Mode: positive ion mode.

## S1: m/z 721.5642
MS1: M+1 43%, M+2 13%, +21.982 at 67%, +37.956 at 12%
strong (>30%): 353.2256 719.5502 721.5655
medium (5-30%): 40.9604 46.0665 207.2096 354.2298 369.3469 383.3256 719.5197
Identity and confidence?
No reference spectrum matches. No formula scored well. Fragments with one fitting formula: 46.0665 C2H8N+. It comes off at 19.1 min. CE 20.

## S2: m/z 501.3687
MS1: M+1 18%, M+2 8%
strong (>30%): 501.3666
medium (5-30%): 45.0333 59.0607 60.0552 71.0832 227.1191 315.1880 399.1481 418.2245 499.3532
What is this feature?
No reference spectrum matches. No formula scored well. Fragments with one fitting formula: 59.0607 C2H7N2+, 45.0333 C2H5O+. It comes off at 18.9 min. CE 20.

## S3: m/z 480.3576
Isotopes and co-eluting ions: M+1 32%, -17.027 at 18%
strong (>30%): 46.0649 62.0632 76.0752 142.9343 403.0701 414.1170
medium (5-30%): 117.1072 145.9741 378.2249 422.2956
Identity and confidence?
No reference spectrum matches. No formula scored well. Fragments with one fitting formula: 76.0752 C3H10NO+, 46.0649 C2H8N+. It comes off at 19.4 min. CE 20.

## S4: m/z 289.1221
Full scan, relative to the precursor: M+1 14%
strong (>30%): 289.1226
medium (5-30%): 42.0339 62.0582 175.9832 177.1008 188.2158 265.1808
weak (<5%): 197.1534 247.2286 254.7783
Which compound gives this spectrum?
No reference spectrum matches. No formula scored well. Fragments with one fitting formula: 62.0582 C2H8NO+, 42.0339 C2H4N+. It comes off at 18.9 min. CE 20.

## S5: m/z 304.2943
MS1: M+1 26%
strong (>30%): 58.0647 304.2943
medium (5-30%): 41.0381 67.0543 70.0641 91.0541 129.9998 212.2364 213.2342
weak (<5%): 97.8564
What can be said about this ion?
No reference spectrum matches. Ranked ion formulas (unconfirmed): C16H38N3O2+ (63% of fragment height). Neutral losses: C3H9NO2 to 213.2342. Fragments with one fitting formula: 70.0641 C4H8N+, 58.0647 C3H8N+, 41.0381 C3H5+. Often a marker: 70.0641 (proline immonium); isomers are possible. It comes off at 19.6 min. CE 20.

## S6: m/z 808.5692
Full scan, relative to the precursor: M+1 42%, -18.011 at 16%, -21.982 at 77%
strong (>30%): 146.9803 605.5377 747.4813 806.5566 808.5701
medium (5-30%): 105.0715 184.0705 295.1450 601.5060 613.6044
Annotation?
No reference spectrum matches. No formula scored well. It comes off at 19.4 min. CE 20.

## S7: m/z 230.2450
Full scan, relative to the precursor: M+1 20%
strong (>30%): 41.0374 [C3H5+] 44.0488 [C2H6N+] 62.0599 [C2H8NO+] 70.0629 [C4H8N+] 230.2436
medium (5-30%): 125.1044 212.2325
weak (<5%): 84.0435 146.1603 167.0732
Identity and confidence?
Best ion formula, uncertain: C14H32NO+. (p = 0.68). It comes off at 19.0 min. CE 20.

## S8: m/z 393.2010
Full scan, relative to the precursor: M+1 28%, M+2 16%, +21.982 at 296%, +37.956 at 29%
strong (>30%): 46.0658 [C2H8N+] 57.0693 [C4H9+] 172.1137 [C9H18NS+] 204.0830 [C12H14NS+]
medium (5-30%): 41.0389 [C3H5+] 43.0174 [C2H3O+] 45.0323 [C2H5O+] 58.0734 116.0519 [C5H10NS+] 133.0822
Annotation?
Best ion formula, uncertain: C18H37N2OS3+. (p = 0.53). It comes off at 18.7 min. CE 20.

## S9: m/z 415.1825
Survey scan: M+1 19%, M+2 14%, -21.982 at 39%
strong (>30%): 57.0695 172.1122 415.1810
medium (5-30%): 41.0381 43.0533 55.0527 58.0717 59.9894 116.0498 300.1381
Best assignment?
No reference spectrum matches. No formula scored well. Fragments with one fitting formula: 57.0695 C4H9+, 55.0527 C4H7+, 43.0533 C3H7+, 41.0381 C3H5+. It comes off at 18.8 min. CE 20.

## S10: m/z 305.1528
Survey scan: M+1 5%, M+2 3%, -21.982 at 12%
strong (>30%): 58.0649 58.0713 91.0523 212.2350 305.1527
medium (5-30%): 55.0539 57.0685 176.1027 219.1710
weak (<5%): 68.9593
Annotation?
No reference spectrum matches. No formula scored well. Fragments with one fitting formula: 58.0649 C3H8N+, 57.0685 C4H9+, 55.0539 C4H7+. It comes off at 19.0 min. CE 20.

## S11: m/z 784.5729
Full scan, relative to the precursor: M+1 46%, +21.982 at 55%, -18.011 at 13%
strong (>30%): 184.0711 [C5H15NO4P+] 782.5580
medium (5-30%): 57.0687 [C4H9+] 60.0426 [C2H6NO+] 125.0091 146.9807 185.0745 221.1366 343.0166 784.5759 [C44H83NO8P+ (precursor)]
Identity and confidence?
A weak lead: PC 36:3, C44H82NO8P, [M+H]+. This scan alone may not settle the call. (p = 0.69). It comes off at 19.1 min. CE 20.

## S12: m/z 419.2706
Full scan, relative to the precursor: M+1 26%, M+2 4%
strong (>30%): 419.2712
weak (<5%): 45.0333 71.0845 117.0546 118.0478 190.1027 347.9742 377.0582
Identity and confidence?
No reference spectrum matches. No formula scored well. Fragments with one fitting formula: 118.0478 C4H8NO3+, 71.0845 C5H11+, 45.0333 C2H5O+. It comes off at 19.0 min. CE 20.

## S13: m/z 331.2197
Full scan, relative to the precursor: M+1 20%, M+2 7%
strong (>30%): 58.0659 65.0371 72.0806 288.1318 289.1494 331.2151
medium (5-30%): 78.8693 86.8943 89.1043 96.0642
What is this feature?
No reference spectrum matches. No formula scored well. Fragments with one fitting formula: 72.0806 C4H10N+, 58.0659 C3H8N+. It comes off at 18.9 min. CE 20.

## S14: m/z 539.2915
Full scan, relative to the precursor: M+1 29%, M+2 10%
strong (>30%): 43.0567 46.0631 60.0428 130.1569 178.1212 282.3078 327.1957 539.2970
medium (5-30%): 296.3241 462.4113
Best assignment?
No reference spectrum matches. No formula scored well. Fragments with one fitting formula: 130.1569 C8H20N+, 60.0428 C2H6NO+, 46.0631 C2H8N+. It comes off at 18.8 min. CE 20.

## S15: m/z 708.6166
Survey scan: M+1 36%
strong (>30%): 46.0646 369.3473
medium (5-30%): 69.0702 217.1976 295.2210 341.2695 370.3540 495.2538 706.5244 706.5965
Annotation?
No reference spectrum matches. No formula scored well. Fragments with one fitting formula: 69.0702 C5H9+, 46.0646 C2H8N+. It comes off at 19.3 min. CE 20.

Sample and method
Source: Homo sapiens
MS platform: Bruker TIMS tof MS
Sample: extract: FASP filtrate; material: urine; chromatography: Reversed phase; Bruker Intensity Solo 1.8 C18-2 (2.1 × 100 mm 1.8 μm 90 Å); sample source: Urine; factor: Metabolite peak Area
Dataset: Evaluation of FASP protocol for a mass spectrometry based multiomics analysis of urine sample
